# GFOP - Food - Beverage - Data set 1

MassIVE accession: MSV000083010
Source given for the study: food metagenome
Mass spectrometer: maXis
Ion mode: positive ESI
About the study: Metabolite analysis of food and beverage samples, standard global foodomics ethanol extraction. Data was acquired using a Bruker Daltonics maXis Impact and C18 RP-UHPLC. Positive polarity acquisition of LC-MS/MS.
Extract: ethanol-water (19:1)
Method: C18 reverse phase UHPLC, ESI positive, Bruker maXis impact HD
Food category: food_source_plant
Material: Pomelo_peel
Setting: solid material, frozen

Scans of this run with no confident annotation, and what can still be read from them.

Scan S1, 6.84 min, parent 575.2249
[{283.0940, 68} C15H16NaO4+; {284.0964, 13}; {315.1197, 100} C16H20NaO5+; {316.1241, 14}; {575.2250, 58} C31H36NaO9+ (precursor)]
Interpretation: Ion formula probably C31H36NaO9+.

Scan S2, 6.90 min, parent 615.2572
[{212.0442, 5} C11H9NaO3+•; {225.0482, 4}; {241.0466, 19} C12H10NaO4+; {242.0489, 8}; {244.0458, 6}; {283.0935, 47} C15H16NaO4+; {284.1018, 5} C15H17NaO4+•; {316.0924, 3}; {327.1263, 7}; {395.1808, 3} C22H28NaO5+; {453.2262, 43} C27H33O6+; {454.2275, 15}; {455.2377, 3}; {615.2578, 100} C34H40NaO9+ (precursor)]
Interpretation: Ion C34H40NaO9+, likely [M+Na]+ of C34H40O9; structure open.

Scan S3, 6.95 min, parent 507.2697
[{121.1064, 4}; {176.9906, 4}; {195.0029, 100} C3H9NaO6P+; {257.2484, 7}; {313.2740, 71} C19H37O3+; {314.2801, 15}; {507.2646, 5} C22H45NaO9P+ (precursor)]
Interpretation: Likely the lipid LPG 16:0 (C22H45O9P, [M+Na]+).

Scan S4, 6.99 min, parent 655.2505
[{196.0132, 4}; {212.0442, 11} C11H9NaO3+•; {214.0236, 4}; {240.0027, 20}; {241.0461, 13} C12H10NaO4+; {244.0328, 12} C11H9NaO5+•; {283.0940, 88} C15H16NaO4+; {284.0983, 17}; {299.0897, 8} C17H15O5+; {301.1049, 4} C15H18NaO5+; {395.1469, 5}; {453.2251, 6}; {454.2319, 13}; {455.2354, 4}; {484.1126, 63} C26H21NaO8+•; {485.1188, 28}; {486.1209, 6}; {486.2241, 4}; {655.2518, 100} C36H40NaO10+ (precursor)]
Interpretation: Ion C36H40NaO10+, likely [M+Na]+ of C36H40O10; structure open.
Possible structures for C36H40O10 [M+Na]+ (probability): COc1ccc2ccc(=O)oc2c1CC1OC2(C=Cc3c(cc4occc4c3OCC=C(C)CCC(O)C(C)(C)O)O2)OC1(C)C (in silico): 15% | none of these: 85%

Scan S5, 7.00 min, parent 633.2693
[{135.1168, 12} C10H15+; {153.1275, 32} C10H17O+; {189.0541, 51} C11H9O3+; {190.0581, 6}; {203.0337, 100} C11H7O4+; {204.0372, 14}; {215.0334, 8} C12H7O4+; {243.1015, 24} C15H15O3+; {261.1117, 38} C15H17O4+; {262.1147, 6}]
Interpretation: Ion formula probably C36H41O10+.
Possible structures for C36H40O10 [M+H]+ (probability): COc1ccc2ccc(=O)oc2c1CC(O)C(C)(C)OC(CCC(C)=CCOc1c2ccoc2cc2oc(=O)ccc12)C(C)(C)O (in silico): 13% | none of these: 87%

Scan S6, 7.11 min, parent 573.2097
[{189.0568, 2}; {212.0443, 3}; {213.0473, 1}; {244.0340, 2}; {261.1120, 3} C15H17O4+; {274.0449, 4} C12H11NaO6+•; {283.0949, 32} C17H15O4+; {284.0974, 5}; {301.0935, 1}; {313.1033, 30} C16H18NaO5+; {314.1085, 3}; {315.1192, 25} C16H20NaO5+; {316.1230, 3}; {331.1158, 2}; {573.2102, 100} C31H34NaO9+ (precursor)]
Interpretation: Ion C31H34NaO9+, likely [M+Na]+ of C31H34O9; structure open. A better scan would help confirm this.

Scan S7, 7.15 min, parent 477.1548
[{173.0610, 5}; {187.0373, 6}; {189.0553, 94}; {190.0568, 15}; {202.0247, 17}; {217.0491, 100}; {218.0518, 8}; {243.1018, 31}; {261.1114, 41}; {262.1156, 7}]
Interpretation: Unassigned.

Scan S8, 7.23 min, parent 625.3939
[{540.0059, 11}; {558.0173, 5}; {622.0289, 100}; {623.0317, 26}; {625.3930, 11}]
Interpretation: Ion formula probably C32H58NaO10+. Another ion of the same compound would help confirm this. Some main peaks are unassigned, so the spectrum may be mixed.
